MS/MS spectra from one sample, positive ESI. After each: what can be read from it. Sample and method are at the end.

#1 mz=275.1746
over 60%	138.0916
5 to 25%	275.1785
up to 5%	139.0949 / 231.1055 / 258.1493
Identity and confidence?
The ion at 138.0916 would be the monomer if this is a proton-bound dimer. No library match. Ranked ion formulas (unconfirmed): C16H23N2O2+ (73% of fragment height). The first would be C16H22N2O2 as [M+H]+. RT 2.0 min.

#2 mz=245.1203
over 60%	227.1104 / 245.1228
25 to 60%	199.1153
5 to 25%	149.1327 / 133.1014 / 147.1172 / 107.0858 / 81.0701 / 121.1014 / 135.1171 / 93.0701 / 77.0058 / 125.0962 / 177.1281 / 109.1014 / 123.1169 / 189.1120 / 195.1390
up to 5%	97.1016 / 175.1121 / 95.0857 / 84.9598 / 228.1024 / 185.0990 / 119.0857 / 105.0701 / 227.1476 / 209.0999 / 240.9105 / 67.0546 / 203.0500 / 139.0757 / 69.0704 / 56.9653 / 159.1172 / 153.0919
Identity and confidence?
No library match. Ranked ion formulas (unconfirmed): C12H21O3S+ (96% of fragment height). Assuming C12H21O3S+: fragments: 227.1104 C12H19O2S+, 199.1153 C11H19OS+, 195.1390 C12H19O2+, 177.1281 C12H17O+, 175.1121 C12H15O+, 149.1327 C11H17+, 147.1172 C11H15+, 135.1171 C10H15+, 133.1014 C10H13+, 125.0962 C8H13O+, 123.1169 C9H15+, 121.1014 C9H13+, 109.1014 C8H13+, 107.0858 C8H11+, 97.1016 C7H13+, 95.0857 C7H11+, 93.0701 C7H9+, 81.0701 C6H9+, 77.0058 C2H5OS+. Precursor loses H2O to 227.1104, CH2O2 to 199.1153. RT 2.3 min.

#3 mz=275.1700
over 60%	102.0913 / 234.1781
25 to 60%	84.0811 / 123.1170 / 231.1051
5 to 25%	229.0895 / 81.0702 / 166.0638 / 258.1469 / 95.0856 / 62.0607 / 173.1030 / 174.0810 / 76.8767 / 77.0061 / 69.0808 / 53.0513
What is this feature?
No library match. No formula scored well. Low-mass fragments fit 173.1030 C6H13N4O2+, 84.0811 C5H10N+, 62.0607 C2H8NO+. Often a marker: 84.0811 (lysine or pipecolate immonium); isomers are possible. RT 1.7 min.

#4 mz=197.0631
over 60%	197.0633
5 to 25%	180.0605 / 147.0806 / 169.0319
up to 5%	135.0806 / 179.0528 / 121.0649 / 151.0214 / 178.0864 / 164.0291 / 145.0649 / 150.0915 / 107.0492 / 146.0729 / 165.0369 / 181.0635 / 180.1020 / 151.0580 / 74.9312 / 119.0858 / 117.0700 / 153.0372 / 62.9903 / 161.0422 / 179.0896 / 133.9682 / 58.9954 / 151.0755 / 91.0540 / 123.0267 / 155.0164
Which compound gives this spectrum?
Ion C10H13O2S+, likely [M+H]+ of C10H12O2S; structure open. (p = 0.73). RT 1.8 min.
Fragment ions: 107.0492 = C7H7O+ (loss of C3H6OS) | 121.0649 = C8H9O+ (loss of C2H4OS) | 135.0806 = C9H11O+ (loss of CH2OS) | 145.0649 = C10H9O+ (loss of H4OS) | 147.0806 = C10H11O+ (loss of H2OS) | 151.0214 = C8H7OS+ (loss of C2H6O) | 151.0580 = C9H11S+ (loss of CH2O2) | 164.0291 = C9H8OS+• | 165.0369 = C9H9OS+ (loss of CH4O) | 169.0319 = C8H9O2S+ (loss of C2H4) | 179.0528 = C10H11OS+ (loss of H2O) | 180.0605 = C10H12OS+• | 197.0633 = C10H13O2S+ precursor

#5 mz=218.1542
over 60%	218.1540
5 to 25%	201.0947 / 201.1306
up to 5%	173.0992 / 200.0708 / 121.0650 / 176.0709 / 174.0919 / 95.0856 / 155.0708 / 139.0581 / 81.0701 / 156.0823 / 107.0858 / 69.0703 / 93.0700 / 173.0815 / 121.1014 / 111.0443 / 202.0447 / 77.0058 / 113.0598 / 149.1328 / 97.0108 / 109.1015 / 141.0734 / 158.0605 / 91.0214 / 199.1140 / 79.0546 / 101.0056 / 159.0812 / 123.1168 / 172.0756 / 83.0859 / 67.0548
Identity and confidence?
Best ion formula, uncertain: C14H20NO+. RT 2.1 min.

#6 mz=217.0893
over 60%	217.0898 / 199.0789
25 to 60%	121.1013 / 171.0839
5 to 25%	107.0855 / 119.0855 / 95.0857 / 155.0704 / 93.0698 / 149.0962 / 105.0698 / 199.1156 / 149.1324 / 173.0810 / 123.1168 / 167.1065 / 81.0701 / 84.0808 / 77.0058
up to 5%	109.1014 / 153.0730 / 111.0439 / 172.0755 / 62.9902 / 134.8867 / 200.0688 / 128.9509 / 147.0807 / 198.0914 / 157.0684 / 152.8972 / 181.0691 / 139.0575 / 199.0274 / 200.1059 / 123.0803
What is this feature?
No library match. No formula scored well. Precursor loses H2O to 199.0789, CH2O2 to 171.0839. Low-mass fragments fit 123.1168 C9H15+, 121.1013 C9H13+, 109.1014 C8H13+, 107.0855 C8H11+, 95.0857 C7H11+, 93.0698 C7H9+, 81.0701 C6H9+. RT 1.6 min.

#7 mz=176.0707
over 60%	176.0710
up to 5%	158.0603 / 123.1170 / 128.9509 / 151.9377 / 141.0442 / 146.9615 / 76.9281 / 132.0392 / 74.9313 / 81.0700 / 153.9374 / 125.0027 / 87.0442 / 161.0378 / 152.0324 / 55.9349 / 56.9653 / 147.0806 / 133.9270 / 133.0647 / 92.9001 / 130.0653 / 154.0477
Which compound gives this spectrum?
Ion C10H10NO2+, likely [M+H]+ of C10H9NO2; structure open. RT 2.2 min.

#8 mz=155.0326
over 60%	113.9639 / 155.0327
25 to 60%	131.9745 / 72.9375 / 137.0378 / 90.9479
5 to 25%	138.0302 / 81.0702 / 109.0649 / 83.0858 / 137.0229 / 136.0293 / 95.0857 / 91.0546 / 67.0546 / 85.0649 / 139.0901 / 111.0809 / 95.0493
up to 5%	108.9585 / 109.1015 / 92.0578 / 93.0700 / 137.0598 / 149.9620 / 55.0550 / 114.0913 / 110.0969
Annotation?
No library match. No formula scored well. Low-mass fragments fit 95.0493 C6H7O+, 67.0546 C5H7+. RT 1.5 min.

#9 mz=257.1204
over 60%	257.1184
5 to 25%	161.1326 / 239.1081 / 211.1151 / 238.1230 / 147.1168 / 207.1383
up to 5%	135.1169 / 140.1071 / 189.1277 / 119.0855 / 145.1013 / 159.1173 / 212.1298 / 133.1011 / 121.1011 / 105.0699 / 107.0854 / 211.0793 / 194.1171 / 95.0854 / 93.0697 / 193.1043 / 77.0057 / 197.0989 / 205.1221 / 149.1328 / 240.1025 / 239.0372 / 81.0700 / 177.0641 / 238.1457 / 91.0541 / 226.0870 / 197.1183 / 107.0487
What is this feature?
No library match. No formula scored well. Precursor loses CH2O2 to 211.1151, C2H6O to 211.0793, C2H4O2 to 197.0989, CH2O2 + H2O to 193.1043. Low-mass fragments fit 161.1326 C12H17+, 149.1328 C11H17+, 147.1168 C11H15+, 135.1169 C10H15+, 133.1011 C10H13+, 121.1011 C9H13+, 119.0855 C9H11+, 107.0854 C8H11+, 105.0699 C8H9+, 95.0854 C7H11+, 93.0697 C7H9+, 81.0700 C6H9+. RT 2.0 min.

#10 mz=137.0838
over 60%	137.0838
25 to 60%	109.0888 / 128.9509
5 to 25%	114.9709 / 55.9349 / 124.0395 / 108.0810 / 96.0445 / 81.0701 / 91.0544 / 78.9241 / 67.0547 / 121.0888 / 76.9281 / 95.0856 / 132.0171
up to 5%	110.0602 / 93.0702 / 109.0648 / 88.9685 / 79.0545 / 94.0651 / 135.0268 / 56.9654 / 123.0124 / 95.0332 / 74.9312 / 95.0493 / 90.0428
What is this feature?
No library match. No formula scored well. Precursor loses CO to 109.0888. Low-mass fragments fit 108.0810 C7H10N+, 95.0856 C7H11+, 95.0493 C6H7O+, 94.0651 C6H8N+, 93.0702 C7H9+, 91.0544 C7H7+, 81.0701 C6H9+, 79.0545 C6H7+, 67.0547 C5H7+. Often a marker: 91.0544 (benzyl or tropylium); isomers are possible. RT 1.5 min.

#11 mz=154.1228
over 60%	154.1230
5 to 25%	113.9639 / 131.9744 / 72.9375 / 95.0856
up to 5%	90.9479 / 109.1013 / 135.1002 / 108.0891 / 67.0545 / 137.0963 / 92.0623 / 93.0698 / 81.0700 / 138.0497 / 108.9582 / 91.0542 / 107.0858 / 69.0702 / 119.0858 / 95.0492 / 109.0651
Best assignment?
The ion is C9H16NO+. RT 2.1 min.

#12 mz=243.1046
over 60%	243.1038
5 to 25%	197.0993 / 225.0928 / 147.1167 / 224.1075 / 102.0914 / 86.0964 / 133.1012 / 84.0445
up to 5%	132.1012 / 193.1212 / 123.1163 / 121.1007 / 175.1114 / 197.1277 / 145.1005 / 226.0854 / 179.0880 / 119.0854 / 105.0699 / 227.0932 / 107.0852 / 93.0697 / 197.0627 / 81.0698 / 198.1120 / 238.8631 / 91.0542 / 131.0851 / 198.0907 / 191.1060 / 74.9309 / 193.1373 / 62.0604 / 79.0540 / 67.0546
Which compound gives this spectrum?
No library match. No formula scored well. Precursor loses CH2O2 to 197.0993, CH2O2 + H2O to 179.0880. Low-mass fragments fit 147.1167 C11H15+, 133.1012 C10H13+, 123.1163 C9H15+, 121.1007 C9H13+, 119.0854 C9H11+, 107.0852 C8H11+, 105.0699 C8H9+, 93.0697 C7H9+, 91.0542 C7H7+, 84.0445 C4H6NO+, 81.0698 C6H9+, 79.0540 C6H7+, 67.0546 C5H7+. Often a marker: 84.0445 (glutamate or glutamine fragment); isomers are possible. RT 1.8 min.

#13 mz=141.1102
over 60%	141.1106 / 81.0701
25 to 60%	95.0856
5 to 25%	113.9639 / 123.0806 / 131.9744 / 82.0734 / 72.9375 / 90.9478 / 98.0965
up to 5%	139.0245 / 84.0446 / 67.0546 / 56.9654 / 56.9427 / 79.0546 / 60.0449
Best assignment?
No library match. No formula scored well. RT 1.9 min.

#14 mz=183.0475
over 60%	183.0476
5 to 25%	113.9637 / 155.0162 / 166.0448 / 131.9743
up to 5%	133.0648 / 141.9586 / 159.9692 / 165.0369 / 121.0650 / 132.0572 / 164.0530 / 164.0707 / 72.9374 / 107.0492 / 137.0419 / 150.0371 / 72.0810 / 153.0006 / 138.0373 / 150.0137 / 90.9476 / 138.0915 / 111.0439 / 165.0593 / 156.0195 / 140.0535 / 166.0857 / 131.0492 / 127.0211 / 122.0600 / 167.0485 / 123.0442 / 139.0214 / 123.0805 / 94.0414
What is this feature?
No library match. No formula scored well. Precursor loses H2O to 165.0369, C2H4 to 155.0162. RT 1.5 min.

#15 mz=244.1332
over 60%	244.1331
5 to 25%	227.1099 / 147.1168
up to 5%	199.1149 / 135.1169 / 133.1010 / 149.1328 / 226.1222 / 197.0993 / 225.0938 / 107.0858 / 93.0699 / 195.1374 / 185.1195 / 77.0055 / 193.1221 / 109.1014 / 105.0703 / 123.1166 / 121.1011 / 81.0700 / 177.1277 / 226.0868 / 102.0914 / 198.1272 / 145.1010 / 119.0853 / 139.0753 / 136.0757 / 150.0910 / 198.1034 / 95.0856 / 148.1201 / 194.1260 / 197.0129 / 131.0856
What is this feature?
The ion is C15H18NO2+. (p = 0.98). RT 2.1 min.
Fragment ions: 81.0700 = C6H9+ | 93.0699 = C7H9+ | 95.0856 = C7H11+ | 102.0914 = C5H12NO+ | 105.0703 = C8H9+ | 107.0858 = C8H11+ | 109.1014 = C8H13+ | 119.0853 = C9H11+ | 121.1011 = C9H13+ | 123.1166 = C9H15+ | 131.0856 = C10H11+ | 133.1010 = C10H13+ | 135.1169 = C10H15+ | 136.0757 = C8H10NO+ | 139.0753 = C8H11O2+ | 145.1010 = C11H13+ (loss of C4H5NO2) | 147.1168 = C11H15+ (loss of C4H3NO2) | 150.0910 = C9H12NO+ (loss of C6H6O) | 177.1277 = C12H17O+ (loss of C3HNO) | 185.1195 = C13H15N+• | 198.1272 = C14H16N+ (loss of CH2O2) | 226.1222 = C15H16NO+ (loss of H2O) | 244.1331 = C15H18NO2+ precursor

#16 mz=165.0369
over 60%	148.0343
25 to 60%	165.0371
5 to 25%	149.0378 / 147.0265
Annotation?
Ion C9H9OS+, likely [M+H]+ of C9H8OS; structure open. (p = 0.77). RT 2.1 min.
Fragment ions: 147.0265 = C9H7S+ (loss of H2O) | 148.0343 = C9H8S+• | 165.0371 = C9H9OS+ precursor

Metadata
Source given for the study: environmental samples
Mass spectrometer: Q Exactive
Preparation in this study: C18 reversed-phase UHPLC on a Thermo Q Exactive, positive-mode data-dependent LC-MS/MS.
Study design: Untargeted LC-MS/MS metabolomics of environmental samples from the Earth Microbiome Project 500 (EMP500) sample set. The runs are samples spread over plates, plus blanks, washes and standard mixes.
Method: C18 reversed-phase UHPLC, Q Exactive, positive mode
Dataset: EMP 500 Metabolomics
Tags: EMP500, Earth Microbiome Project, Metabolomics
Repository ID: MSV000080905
